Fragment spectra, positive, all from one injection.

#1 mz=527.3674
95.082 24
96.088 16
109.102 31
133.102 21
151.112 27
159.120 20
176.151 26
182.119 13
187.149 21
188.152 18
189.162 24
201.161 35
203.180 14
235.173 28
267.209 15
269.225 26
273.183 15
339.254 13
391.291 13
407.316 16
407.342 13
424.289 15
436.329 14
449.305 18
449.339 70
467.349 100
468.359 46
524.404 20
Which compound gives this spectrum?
Ion formula probably C33H51O5+. It comes off at 468 s.
Peaks:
- 109.102 C8H13+
- 133.102 C10H13+
- 151.112 C10H15O+
- 187.149 C14H19+
- 189.162 C14H21+
- 203.180 C15H23+
- 269.225 C20H29+
- 273.183 C18H25O2+
- 339.254 C20H35O4+
- 407.316 C25H43O4+
- 449.305 C30H41O3+ loss of C3H10O2
- 449.339 C31H45O2+ loss of C2H6O3
- 467.349 C31H47O3+ loss of C2H4O2

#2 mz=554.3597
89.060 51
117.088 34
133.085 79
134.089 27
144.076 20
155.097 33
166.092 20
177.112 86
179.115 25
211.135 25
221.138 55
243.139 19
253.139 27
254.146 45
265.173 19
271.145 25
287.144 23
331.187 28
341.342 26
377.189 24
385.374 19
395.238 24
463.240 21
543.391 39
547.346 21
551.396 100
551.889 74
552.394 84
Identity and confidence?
Low-mass fragments fit 89.060 C4H9O2+. No formula scored well. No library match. It comes off at 488 s.

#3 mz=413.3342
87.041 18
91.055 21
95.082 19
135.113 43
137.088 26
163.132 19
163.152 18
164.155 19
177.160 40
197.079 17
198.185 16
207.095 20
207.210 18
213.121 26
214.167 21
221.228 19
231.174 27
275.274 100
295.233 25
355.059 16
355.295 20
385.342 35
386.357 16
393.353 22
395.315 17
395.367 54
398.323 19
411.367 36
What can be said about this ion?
Neutral losses: CO to 385.342. Low-mass fragments fit 163.132 C8H19O3+, 91.055 C7H7+. No formula scored well. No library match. It comes off at 472 s.

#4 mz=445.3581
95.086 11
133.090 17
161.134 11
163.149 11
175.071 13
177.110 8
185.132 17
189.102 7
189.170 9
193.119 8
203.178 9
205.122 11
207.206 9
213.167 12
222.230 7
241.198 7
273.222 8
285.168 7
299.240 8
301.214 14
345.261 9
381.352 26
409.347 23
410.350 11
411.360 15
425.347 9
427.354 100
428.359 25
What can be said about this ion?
Neutral losses: H2O to 427.354. Low-mass fragments fit 163.149 C12H19+, 161.134 C12H17+, 95.086 C7H11+. Ranked ion formulas (unconfirmed): C24H49N2O5+ (score 0.23, explains 78%). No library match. It comes off at 491 s.

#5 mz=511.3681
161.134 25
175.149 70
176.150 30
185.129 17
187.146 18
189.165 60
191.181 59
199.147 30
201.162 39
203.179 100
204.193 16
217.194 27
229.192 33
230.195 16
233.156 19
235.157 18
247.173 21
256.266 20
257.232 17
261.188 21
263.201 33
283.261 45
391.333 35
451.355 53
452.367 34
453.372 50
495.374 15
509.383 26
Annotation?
Neutral losses: C2H4O2 to 451.355. No formula scored well. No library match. It comes off at 475 s.

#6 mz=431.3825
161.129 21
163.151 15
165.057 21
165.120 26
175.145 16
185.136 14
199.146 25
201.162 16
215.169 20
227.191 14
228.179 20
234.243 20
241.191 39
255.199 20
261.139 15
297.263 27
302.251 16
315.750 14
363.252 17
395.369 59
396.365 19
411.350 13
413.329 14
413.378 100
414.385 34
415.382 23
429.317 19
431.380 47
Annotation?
Ion formula probably C29H51O2+. Another ion of the same compound would help confirm this. Much of the strong signal is not assigned to this ion. It comes off at 469 s.

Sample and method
Organism or sample type: Mus musculus
Instrument: maXis
Preparation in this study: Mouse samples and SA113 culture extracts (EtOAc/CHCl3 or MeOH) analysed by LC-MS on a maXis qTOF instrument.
Run details: group: G1
Study: Staphylococcus aureus SA113 - Mice atopic dermatitis experiments
Accession: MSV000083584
